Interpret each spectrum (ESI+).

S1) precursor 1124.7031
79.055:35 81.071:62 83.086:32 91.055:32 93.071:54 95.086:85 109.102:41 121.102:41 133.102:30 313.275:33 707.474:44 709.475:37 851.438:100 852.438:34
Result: Low-mass fragments fit 133.102 C10H13+, 121.102 C9H13+, 109.102 C8H13+, 95.086 C7H11+, 93.071 C7H9+, 91.055 C7H7+, 83.086 C6H11+, 81.071 C6H9+, 79.055 C6H7+. Commonly read as 91.055 (benzyl or tropylium), though other structures fit. RT 13.8 min.

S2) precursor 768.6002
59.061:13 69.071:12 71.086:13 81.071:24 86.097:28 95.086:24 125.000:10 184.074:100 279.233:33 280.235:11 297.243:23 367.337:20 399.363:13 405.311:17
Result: Low-mass fragments fit 95.086 C7H11+, 86.097 C5H12N+, 81.071 C6H9+, 71.086 C5H11+, 69.071 C5H9+, 59.061 C2H7N2+. RT 13.9 min.

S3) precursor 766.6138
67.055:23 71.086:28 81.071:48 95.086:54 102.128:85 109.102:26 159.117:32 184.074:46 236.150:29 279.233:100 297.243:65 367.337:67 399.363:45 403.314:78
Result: Low-mass fragments fit 159.117 C12H15+, 109.102 C8H13+, 102.128 C6H16N+, 95.086 C7H11+, 81.071 C6H9+, 71.086 C5H11+, 67.055 C5H7+. RT 13.9 min.

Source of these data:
Species: Homo sapiens
Instrument: Q-Exactive
Preparation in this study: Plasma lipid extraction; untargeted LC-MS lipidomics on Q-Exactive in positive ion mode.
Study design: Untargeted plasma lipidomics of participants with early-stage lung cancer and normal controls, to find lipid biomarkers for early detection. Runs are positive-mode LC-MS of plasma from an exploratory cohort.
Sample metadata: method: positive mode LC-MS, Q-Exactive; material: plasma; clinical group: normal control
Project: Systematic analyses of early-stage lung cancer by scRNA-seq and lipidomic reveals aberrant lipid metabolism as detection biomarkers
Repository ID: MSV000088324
